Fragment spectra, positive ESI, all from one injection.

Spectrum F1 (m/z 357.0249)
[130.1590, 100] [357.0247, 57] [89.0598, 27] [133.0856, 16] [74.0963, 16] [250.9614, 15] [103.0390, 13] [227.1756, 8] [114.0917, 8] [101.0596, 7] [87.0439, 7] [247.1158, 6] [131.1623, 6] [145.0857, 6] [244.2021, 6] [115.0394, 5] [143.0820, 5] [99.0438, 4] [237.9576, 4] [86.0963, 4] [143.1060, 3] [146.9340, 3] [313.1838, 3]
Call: Tentative composition C12H14NaO9S+. This ion alone may not settle the call. RT = 55 s

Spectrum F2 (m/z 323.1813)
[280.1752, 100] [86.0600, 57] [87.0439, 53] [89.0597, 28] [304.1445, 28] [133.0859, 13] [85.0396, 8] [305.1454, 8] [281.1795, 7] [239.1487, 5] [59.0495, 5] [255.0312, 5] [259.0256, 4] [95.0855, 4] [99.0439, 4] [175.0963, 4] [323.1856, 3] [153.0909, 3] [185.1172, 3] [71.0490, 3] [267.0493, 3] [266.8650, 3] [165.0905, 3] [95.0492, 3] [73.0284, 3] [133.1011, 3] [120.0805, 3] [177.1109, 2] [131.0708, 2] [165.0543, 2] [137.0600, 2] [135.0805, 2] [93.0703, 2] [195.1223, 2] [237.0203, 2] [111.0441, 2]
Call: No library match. No formula scored well. Mass differences fit HNCO to 280.1752. Low-mass fragments fit 133.0859 C6H13O3+, 89.0597 C4H9O2+, 87.0439 C4H7O2+, 86.0600 C4H8NO+, 85.0396 C3H5N2O+. Often a marker: 89.0597 (polyethylene glycol unit); isomers are possible. RT = 62 s

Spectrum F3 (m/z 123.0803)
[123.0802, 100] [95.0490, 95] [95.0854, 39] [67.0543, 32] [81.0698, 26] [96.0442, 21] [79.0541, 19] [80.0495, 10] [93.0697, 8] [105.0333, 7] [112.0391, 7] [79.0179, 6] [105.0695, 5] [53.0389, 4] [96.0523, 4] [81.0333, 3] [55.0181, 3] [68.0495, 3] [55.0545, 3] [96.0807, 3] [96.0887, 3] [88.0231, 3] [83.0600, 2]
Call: C8H11O+; most likely C8H10O as [M+H]+. No structure assigned. RT = 63 s.
Peaks:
123.0802 precursor
105.0695 C8H9+ (H2O lost)
95.0854 C7H11+ (CO lost)
95.0490 C6H7O+ (C2H4 lost)
93.0697 C7H9+ (CH2O lost)
81.0698 C6H9+ (C2H2O lost)
79.0541 C6H7+ (C2H4O lost)
79.0179 C5H3O+ (C3H8 lost)
67.0543 C5H7+ (C3H4O lost)
53.0389 C4H5+ (C4H6O lost)
Candidates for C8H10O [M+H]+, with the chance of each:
4-Ethylphenol, CCc1ccc(O)cc1, p=6%
2-Phenylethanol, OCCc1ccccc1, p=3%
2-Ethylphenol, CCc1ccccc1O, p=3%
not listed, p=88%

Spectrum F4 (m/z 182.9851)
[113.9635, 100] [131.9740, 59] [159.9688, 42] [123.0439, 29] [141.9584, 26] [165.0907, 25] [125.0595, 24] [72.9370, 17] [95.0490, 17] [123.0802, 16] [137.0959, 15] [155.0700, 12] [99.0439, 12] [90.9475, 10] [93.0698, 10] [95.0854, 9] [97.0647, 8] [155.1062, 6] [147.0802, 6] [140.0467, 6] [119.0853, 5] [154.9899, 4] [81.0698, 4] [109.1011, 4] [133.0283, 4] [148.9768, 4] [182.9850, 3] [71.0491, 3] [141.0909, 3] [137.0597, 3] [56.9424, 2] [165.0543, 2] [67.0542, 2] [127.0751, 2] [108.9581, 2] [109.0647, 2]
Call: Reads as iron adduct ion (FeC5H7N2O2+). RT = 63 s

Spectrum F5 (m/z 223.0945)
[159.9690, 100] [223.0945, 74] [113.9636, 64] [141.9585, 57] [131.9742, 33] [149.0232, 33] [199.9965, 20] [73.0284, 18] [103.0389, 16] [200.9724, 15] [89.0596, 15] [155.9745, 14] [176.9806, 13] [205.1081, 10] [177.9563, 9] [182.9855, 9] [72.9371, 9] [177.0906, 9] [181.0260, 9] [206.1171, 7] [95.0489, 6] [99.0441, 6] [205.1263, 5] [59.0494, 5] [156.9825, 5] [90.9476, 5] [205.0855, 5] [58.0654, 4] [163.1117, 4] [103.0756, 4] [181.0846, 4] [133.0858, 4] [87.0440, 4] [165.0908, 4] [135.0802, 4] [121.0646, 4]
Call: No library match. No formula scored well. Low-mass fragments fit 103.0389 C4H7O3+, 99.0441 C5H7O2+, 95.0489 C6H7O+, 89.0596 C4H9O2+, 73.0284 C3H5O2+, 59.0494 C3H7O+. RT = 59 s

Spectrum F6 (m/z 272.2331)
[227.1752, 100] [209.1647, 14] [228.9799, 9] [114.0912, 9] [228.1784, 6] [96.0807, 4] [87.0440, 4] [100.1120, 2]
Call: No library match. Tentative formulas, best first: C14H30N3O2+ 0.71. If right, neutral C14H29N3O2, [M+H]+. If C14H30N3O2+: assigned ions: 227.1752 C12H23N2O2+, 209.1647 C12H21N2O+, 114.0912 C6H12NO+, 96.0807 C6H10N+. Mass differences fit C2H7N to 227.1752. RT = 58 s

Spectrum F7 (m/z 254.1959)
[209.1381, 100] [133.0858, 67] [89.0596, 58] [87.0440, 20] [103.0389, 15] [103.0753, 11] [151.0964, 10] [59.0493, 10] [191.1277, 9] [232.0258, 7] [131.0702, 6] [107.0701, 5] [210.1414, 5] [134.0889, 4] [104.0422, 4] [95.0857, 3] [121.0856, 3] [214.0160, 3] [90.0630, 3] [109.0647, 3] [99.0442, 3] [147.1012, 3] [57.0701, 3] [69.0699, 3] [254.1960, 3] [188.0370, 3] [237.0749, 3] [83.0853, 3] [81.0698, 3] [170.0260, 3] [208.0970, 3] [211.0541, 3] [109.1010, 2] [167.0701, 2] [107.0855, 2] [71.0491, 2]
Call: C11H28NO5+; most likely C11H24O5 as [M+NH4]+. No structure assigned. Class: Organooxygen compounds. RT = 56 s.
Peaks:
254.1960 precursor
209.1381 C9H21O5+ (C2H7N lost)
191.1277 C9H19O4+ (C2H9NO lost)
151.0964 C6H15O4+
133.0858 C6H13O3+
131.0702 C6H11O3+
107.0701 C4H11O3+
103.0753 C5H11O2+
103.0389 C4H7O3+
89.0596 C4H9O2+
87.0440 C4H7O2+
59.0493 C3H7O+
Candidates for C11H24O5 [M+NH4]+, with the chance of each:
2-[2-[2-(1-ethoxypropan-2-yloxy)ethoxy]ethoxy]ethanol, CCOCC(C)OCCOCCOCCO, p=15%
CCOC(C)COCCOCCOCCO (in silico), p=7%
not listed, p=78%

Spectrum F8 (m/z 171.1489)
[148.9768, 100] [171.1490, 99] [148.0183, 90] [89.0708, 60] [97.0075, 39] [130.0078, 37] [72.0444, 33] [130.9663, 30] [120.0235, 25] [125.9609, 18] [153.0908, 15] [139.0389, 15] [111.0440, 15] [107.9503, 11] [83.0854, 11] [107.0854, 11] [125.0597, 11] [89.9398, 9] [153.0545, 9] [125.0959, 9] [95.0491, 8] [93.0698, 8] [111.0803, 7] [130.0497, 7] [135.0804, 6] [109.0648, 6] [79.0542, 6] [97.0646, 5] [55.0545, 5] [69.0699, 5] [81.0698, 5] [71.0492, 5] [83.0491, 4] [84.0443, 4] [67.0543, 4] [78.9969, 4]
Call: Tentative composition C9H19N2O+. This scan alone may not settle the call. Some main peaks are unassigned, so the spectrum may be mixed. RT = 57 s

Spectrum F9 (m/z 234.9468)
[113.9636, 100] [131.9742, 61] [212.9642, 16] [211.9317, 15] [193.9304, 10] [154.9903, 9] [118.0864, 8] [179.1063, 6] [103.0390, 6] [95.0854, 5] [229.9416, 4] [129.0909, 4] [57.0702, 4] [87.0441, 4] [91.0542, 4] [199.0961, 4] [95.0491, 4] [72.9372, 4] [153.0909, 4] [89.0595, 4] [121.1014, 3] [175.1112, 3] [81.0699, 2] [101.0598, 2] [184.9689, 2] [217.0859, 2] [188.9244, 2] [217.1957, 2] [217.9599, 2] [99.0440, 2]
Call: Reads as iron adduct ion (FeC4H7N2O4S+). RT = 59 s

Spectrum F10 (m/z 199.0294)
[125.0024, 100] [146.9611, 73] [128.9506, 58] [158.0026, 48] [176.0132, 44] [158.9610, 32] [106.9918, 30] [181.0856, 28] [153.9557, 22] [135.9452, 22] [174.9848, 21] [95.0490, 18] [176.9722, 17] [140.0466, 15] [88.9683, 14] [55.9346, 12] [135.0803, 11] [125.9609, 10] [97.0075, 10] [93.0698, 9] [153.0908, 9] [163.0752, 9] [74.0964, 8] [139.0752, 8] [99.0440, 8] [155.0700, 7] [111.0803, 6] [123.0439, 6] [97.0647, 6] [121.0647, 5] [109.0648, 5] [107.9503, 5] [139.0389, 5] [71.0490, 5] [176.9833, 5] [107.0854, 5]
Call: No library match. No formula scored well. Low-mass fragments fit 123.0439 C7H7O2+, 121.0647 C8H9O+. RT = 61 s

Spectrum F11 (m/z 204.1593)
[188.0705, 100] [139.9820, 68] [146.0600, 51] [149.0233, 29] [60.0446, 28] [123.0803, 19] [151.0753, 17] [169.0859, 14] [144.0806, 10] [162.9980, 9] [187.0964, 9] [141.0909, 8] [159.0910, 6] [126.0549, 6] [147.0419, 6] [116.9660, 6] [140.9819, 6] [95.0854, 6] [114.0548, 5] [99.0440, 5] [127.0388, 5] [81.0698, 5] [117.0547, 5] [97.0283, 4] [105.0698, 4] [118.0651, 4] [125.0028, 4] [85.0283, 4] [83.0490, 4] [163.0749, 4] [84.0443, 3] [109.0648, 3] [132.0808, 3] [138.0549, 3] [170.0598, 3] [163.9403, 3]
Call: Tentative composition C10H22NO3+. This scan alone may not settle the call. Some main peaks are unassigned, so the spectrum may be mixed. RT = 58 s

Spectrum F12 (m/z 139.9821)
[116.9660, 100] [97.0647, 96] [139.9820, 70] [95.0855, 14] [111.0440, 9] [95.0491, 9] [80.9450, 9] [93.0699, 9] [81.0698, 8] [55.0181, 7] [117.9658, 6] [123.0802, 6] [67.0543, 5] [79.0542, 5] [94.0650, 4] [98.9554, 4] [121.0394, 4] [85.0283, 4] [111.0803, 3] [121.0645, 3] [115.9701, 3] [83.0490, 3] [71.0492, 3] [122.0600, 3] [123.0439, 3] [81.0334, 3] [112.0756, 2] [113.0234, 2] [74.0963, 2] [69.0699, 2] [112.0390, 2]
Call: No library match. No formula scored well. RT = 59 s

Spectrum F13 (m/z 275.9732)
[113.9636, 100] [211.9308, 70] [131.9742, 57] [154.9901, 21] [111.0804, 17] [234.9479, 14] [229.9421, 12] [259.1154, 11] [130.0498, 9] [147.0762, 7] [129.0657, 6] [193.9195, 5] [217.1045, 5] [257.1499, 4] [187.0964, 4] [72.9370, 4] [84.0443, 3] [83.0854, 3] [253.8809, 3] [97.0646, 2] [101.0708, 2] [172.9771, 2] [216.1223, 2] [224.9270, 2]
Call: Likely inorganic or metal-containing ion. RT = 60 s

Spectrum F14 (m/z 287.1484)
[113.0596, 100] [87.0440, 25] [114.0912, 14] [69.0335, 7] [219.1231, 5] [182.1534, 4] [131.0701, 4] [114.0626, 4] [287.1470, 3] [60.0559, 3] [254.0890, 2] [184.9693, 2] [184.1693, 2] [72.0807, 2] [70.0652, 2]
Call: [M+H]+ of C14H22O6; best candidate, uncertain: C=C(C)C(=O)OCCOCCOCCOC(=O)C(=C)C. RT = 62 s.
Peaks:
287.1470 precursor
219.1231 C10H19O5+ (C4H4O lost)
131.0701 C6H11O3+
113.0596 C6H9O2+
87.0440 C4H7O2+
69.0335 C4H5O+
Candidates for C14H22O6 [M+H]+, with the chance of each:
C=C(C)C(=O)OCCOCCOCCOC(=O)C(=C)C, p=51%
not listed, p=49%

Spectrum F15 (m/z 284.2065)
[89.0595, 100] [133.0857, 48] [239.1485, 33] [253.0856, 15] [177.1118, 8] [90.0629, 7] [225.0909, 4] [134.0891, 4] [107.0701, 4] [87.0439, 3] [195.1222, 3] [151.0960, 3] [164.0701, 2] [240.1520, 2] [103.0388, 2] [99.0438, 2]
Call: [M+NH4]+ of C12H26O6; best candidate, uncertain: 3,6,9,12,15-Pentaoxaheptadecan-1-ol, CCOCCOCCOCCOCCOCCO. Class: Organooxygen compounds. RT = 63 s.
Peaks:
239.1485 C10H23O6+ (C2H7N lost)
133.0857 C6H13O3+
89.0595 C4H9O2+
Candidates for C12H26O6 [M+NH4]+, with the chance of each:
3,6,9,12,15-Pentaoxaheptadecan-1-ol, CCOCCOCCOCCOCCOCCO, p=53%
not listed, p=47%

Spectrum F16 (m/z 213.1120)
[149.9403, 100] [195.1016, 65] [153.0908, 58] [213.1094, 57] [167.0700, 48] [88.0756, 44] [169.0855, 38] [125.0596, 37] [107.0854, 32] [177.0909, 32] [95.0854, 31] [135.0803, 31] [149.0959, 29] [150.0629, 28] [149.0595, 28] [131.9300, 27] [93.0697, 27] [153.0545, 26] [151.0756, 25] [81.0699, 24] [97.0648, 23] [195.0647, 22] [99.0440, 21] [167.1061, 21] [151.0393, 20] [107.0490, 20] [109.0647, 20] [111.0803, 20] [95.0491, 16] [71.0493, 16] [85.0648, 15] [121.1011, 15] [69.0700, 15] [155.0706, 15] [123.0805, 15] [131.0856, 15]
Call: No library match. No formula scored well. Mass differences fit H2O to 195.1016, 2 H2O to 177.0909, C2H6O to 167.0700, C2H4O2 to 153.0908. Low-mass fragments fit 155.0706 C8H11O3+, 153.0545 C8H9O3+, 151.0756 C9H11O2+, 149.0959 C10H13O+, 135.0803 C9H11O+, 125.0596 C7H9O2+, 123.0805 C8H11O+, 121.1011 C9H13+, 111.0803 C7H11O+, 109.0647 C7H9O+, 107.0854 C8H11+, 107.0490 C7H7O+, 99.0440 C5H7O2+, 97.0648 C6H9O+, 95.0854 C7H11+, 95.0491 C6H7O+, 93.0697 C7H9+, 88.0756 C4H10NO+, 85.0648 C5H9O+, 81.0699 C6H9+, 71.0493 C4H7O+, 69.0700 C5H9+. RT = 61 s

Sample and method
Source given for the study: built environment
Instrument: Q Exactive
Run details: surface location: floor_addIfOfficeOrLab; setting: office building; method: C18 positive ESI Q Exactive Plus; material: linoleum surface swab; extract: 50% ethanol
Title: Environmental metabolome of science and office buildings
Tags: built environment
